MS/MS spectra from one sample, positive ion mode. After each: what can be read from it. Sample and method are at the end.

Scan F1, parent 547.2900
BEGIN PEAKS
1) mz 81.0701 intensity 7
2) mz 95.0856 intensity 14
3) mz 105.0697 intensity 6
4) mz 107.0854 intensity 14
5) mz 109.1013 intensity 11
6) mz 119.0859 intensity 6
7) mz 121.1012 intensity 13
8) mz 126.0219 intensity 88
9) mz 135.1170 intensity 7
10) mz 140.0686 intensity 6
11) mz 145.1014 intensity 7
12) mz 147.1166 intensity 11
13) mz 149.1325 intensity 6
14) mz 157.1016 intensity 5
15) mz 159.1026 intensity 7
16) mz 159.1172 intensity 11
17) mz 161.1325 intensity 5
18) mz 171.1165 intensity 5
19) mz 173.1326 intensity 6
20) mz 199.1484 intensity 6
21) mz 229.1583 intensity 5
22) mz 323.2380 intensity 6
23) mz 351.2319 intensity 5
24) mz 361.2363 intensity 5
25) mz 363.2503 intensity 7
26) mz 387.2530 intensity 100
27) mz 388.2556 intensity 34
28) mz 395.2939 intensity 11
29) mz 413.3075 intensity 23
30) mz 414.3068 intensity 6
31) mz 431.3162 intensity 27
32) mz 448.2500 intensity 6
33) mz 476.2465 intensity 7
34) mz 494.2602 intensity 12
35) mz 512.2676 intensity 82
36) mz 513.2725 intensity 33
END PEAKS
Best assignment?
C29H40N4NaO5+; most likely C29H40N4O5 as [M+Na]+. No structure assigned. Another ion of the same compound would help confirm this. Confidence 0.70. RT 3.4 min.
Peaks: 494.2602 = C26H37N3NaO5+; 448.2500 = C28H34NO4+; 323.2380 = C23H31O+; 229.1583 = C16H21O+; 199.1484 = C15H19+; 173.1326 = C13H17+; 171.1165 = C13H15+; 161.1325 = C12H17+; 159.1172 = C12H15+; 159.1026 = C8H15O3+; 157.1016 = C12H13+; 149.1325 = C11H17+; 147.1166 = C11H15+; 145.1014 = C11H13+; 140.0686 = C5H11NNaO2+; 135.1170 = C10H15+; 121.1012 = C9H13+; 119.0859 = C9H11+; 109.1013 = C8H13+; 107.0854 = C8H11+; 105.0697 = C8H9+; 95.0856 = C7H11+; 81.0701 = C6H9+

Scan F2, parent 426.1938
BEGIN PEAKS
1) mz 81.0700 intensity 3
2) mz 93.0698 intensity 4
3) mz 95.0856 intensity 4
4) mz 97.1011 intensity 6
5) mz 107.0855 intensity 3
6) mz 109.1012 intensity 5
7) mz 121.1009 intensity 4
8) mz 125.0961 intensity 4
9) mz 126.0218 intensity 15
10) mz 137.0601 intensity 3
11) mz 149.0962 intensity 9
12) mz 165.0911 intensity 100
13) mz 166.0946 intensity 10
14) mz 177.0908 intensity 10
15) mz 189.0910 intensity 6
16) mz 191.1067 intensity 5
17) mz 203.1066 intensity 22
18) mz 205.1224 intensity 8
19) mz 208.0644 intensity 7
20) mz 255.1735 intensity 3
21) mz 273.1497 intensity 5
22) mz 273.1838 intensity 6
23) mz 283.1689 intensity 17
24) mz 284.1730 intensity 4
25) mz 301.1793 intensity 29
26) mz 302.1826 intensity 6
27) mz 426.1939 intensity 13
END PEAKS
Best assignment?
C21H32NO6S+; most likely C21H31NO6S as [M+H]+. No structure assigned. Confidence 0.83. RT 3.4 min.
Peaks: 426.1939 = C21H32NO6S+ (precursor); 301.1793 = C19H25O3+; 283.1689 = C19H23O2+; 273.1838 = C18H25O2+; 273.1497 = C17H21O3+; 208.0644 = C7H14NO4S+; 205.1224 = C13H17O2+; 203.1066 = C13H15O2+; 191.1067 = C12H15O2+; 189.0910 = C12H13O2+; 177.0908 = C11H13O2+; 165.0911 = C10H13O2+; 149.0962 = C10H13O+; 126.0218 = C2H8NO3S+; 125.0961 = C8H13O+; 109.1012 = C8H13+; 97.1011 = C7H13+; 95.0856 = C7H11+

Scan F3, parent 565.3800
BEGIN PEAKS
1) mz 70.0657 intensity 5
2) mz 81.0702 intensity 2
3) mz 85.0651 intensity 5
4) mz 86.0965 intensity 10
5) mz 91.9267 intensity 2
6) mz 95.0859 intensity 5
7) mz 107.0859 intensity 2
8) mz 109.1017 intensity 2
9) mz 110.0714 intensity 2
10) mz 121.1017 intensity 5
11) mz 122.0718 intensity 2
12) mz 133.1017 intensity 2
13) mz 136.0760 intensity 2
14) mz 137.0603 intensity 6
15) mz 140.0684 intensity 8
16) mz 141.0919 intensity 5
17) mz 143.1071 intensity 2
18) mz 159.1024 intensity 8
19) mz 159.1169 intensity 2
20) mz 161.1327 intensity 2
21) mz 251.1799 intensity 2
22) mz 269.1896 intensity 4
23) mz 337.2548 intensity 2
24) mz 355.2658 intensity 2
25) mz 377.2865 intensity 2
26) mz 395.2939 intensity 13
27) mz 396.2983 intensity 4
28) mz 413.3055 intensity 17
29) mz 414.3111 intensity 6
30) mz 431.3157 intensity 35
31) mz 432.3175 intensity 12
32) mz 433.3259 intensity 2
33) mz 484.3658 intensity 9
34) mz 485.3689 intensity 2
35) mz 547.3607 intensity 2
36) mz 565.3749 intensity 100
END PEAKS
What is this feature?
Low-mass fragments fit 159.1169 C12H15+, 141.0919 C8H13O2+, 133.1017 C10H13+, 121.1017 C9H13+, 109.1017 C8H13+, 107.0859 C8H11+, 95.0859 C7H11+, 86.0965 C5H12N+, 70.0657 C4H8N+. Commonly read as 86.0965 (leucine or isoleucine immonium), though other structures fit. RT 3.4 min.

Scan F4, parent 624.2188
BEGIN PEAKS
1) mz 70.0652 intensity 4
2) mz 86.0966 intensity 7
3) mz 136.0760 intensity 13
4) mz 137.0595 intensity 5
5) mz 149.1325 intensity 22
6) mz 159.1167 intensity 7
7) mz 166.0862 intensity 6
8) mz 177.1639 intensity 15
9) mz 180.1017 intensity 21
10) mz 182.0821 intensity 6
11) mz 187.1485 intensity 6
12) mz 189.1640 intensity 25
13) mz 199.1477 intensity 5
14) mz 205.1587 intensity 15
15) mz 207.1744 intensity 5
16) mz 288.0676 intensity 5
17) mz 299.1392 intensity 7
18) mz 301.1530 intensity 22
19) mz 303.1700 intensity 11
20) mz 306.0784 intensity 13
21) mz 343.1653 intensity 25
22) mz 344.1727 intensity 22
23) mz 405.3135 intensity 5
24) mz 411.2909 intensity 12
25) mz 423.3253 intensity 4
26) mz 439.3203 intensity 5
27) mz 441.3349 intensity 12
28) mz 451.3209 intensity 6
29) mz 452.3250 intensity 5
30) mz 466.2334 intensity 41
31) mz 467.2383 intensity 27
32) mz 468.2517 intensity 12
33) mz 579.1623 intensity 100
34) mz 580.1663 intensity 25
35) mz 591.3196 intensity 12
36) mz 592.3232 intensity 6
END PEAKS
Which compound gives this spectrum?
Precursor loses C2H7N to 579.1623. Low-mass fragments fit 159.1167 C12H15+, 149.1325 C11H17+, 86.0966 C5H12N+. RT 3.3 min.

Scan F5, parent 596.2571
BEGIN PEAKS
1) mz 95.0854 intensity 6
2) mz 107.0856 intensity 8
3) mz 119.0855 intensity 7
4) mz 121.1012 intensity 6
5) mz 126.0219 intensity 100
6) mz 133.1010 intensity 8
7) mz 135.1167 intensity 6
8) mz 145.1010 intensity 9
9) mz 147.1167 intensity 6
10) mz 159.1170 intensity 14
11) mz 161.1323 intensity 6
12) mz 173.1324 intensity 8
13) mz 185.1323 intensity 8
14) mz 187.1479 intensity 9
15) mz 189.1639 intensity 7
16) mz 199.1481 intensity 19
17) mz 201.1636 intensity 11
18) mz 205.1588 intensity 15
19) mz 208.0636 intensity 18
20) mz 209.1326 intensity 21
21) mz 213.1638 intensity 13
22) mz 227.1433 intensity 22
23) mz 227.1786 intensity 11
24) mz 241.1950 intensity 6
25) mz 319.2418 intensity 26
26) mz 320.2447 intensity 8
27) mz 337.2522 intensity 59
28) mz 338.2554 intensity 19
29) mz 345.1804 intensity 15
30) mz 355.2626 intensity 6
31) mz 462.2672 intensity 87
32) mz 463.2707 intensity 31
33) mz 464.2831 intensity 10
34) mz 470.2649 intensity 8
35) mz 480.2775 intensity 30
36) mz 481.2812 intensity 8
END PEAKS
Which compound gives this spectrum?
[M+H]+ of C26H45NO10S2; a weak lead is 3-Sulfocholyltaurine, CC(CCC(=O)NCCS(=O)(=O)O)C1CCC2C3C(O)CC4CC(OS(=O)(=O)O)CCC4(C)C3CC(O)C12C or something close to it. Confidence 0.51. RT 3.4 min.
Peaks: 480.2775 = C22H42NO10+; 355.2626 = C24H35O2+; 337.2522 = C24H33O+; 319.2418 = C24H31+; 241.1950 = C18H25+; 227.1786 = C17H23+; 227.1433 = C16H19O+; 213.1638 = C16H21+; 209.1326 = C16H17+; 208.0636 = C7H14NO4S+; 205.1588 = C14H21O+; 201.1636 = C15H21+; 199.1481 = C15H19+; 189.1639 = C14H21+; 187.1479 = C14H19+; 185.1323 = C14H17+; 173.1324 = C13H17+; 161.1323 = C12H17+; 159.1170 = C12H15+; 147.1167 = C11H15+; 145.1010 = C11H13+; 135.1167 = C10H15+; 133.1010 = C10H13+; 126.0219 = C2H8NO3S+; 121.1012 = C9H13+; 119.0855 = C9H11+; 107.0856 = C8H11+; 95.0854 = C7H11+
Ranked candidates for C26H45NO10S2 [M+H]+: 3-Sulfocholyltaurine, CC(CCC(=O)NCCS(=O)(=O)O)C1CCC2C3C(O)CC4CC(OS(=O)(=O)O)CCC4(C)C3CC(O)C12C (14%); CC(CCC(=O)NCCS(=O)(=O)O)C1CCC2C3C(OS(=O)(=O)O)CC4CC(O)CCC4(C)C3CC(O)C12C (6%); CC(CCC(=O)NCCS(=O)(=O)O)C1CCC2C3C(OS(=O)(=O)O)C(O)C4CC(O)CCC4(C)C3CCC12C (3%); other (77%)

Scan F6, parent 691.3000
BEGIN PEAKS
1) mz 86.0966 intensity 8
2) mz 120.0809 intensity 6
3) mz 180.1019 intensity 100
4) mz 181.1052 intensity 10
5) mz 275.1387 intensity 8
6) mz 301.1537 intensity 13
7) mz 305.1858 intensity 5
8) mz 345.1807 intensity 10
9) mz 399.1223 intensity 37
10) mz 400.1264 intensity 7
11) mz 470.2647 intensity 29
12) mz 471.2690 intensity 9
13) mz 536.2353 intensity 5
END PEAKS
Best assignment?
Low-mass fragments fit 120.0809 C8H10N+, 86.0966 C5H12N+. RT 3.4 min.

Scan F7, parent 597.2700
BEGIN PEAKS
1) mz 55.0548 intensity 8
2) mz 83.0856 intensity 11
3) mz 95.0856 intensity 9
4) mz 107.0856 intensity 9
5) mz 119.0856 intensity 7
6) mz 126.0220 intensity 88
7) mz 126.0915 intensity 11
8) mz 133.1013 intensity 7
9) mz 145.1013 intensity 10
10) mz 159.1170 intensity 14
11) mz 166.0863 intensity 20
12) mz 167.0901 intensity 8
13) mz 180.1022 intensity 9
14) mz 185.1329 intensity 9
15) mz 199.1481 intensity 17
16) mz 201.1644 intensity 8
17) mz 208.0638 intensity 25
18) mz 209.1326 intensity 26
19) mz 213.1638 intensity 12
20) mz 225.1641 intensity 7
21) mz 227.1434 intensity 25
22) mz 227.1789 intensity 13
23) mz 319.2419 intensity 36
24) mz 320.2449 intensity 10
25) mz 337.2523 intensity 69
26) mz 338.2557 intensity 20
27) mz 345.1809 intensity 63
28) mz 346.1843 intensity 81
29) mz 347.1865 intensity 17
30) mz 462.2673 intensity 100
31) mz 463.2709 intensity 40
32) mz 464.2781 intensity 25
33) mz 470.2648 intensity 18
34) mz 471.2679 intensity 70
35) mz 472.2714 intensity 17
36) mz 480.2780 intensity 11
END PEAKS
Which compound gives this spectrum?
Low-mass fragments fit 159.1170 C12H15+, 145.1013 C11H13+, 133.1013 C10H13+, 119.0856 C9H11+, 107.0856 C8H11+, 95.0856 C7H11+, 83.0856 C6H11+, 55.0548 C4H7+. RT 3.3 min.

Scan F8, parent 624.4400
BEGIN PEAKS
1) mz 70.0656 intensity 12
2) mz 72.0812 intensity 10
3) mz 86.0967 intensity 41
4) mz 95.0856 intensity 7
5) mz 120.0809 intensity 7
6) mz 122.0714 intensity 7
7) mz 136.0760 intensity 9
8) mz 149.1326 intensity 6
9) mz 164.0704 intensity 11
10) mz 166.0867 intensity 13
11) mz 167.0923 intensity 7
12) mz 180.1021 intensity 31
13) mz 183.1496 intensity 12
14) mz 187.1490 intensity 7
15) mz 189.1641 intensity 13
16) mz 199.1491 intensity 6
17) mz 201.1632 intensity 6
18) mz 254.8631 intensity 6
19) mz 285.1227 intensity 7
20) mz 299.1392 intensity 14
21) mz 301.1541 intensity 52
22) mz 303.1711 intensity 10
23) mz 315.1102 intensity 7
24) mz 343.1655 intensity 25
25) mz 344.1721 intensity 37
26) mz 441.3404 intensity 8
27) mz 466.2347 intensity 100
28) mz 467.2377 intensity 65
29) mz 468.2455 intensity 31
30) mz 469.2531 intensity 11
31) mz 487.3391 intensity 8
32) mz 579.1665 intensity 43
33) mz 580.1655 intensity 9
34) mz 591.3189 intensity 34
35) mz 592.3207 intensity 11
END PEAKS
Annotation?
Low-mass fragments fit 149.1326 C11H17+, 120.0809 C8H10N+, 95.0856 C7H11+, 86.0967 C5H12N+, 72.0812 C4H10N+, 70.0656 C4H8N+. Commonly read as 86.0967 (leucine or isoleucine immonium), though other structures fit. RT 3.3 min.

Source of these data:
Source: Mus musculus
MS platform: Q Exactive
Preparation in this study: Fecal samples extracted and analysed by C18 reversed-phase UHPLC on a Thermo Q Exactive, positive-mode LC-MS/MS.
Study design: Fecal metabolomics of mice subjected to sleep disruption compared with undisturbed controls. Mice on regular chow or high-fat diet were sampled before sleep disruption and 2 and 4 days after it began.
Sample: medium: high-fat diet; treatment: sleep disruption; strain: C57BL/6N; material: feces; time: day 4 of sleep disruption; method: C18 RP UHPLC, Q Exactive, positive mode; latitude and longitude as deposited: 42.06 N, 87.67 W
Project: ONR MouseStudy
MassIVE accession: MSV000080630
